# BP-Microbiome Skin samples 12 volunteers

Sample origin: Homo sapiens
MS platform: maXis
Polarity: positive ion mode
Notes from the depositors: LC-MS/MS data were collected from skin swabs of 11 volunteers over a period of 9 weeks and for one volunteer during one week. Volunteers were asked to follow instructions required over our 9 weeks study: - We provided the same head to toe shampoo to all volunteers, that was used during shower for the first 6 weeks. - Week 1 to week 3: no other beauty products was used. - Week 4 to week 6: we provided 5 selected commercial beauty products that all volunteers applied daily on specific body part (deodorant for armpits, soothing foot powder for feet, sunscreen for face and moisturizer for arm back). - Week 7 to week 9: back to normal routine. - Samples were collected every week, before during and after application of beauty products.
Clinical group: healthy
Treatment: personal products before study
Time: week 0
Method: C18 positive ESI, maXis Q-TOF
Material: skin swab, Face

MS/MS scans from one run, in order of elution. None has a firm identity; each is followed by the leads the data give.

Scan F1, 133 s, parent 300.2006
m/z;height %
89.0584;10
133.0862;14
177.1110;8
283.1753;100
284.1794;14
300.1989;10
Tentative composition C12H30NO7+. Another ion of the same compound would help confirm this.
Annotated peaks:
m/z 89.0584 C4H9O2+
m/z 133.0862 C6H13O3+
m/z 283.1753 C12H27O7+ loss of NH3
m/z 300.1989 precursor

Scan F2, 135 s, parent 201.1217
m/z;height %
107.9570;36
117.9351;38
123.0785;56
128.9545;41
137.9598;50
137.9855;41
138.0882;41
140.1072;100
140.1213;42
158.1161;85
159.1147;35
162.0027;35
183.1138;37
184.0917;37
Ion formula C9H17N2O3+; adduct and structure open. This scan alone may not settle the call. Some main peaks are unassigned, so the spectrum may be mixed.

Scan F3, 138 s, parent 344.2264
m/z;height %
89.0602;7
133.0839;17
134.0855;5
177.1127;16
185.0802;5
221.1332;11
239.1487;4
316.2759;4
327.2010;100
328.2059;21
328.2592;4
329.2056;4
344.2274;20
Formula candidates: C18H34NO3S+ (score 0.22, explains 37%). Precursor loses NH3 to 327.2010. Low-mass fragments fit 89.0602 C4H9O2+.
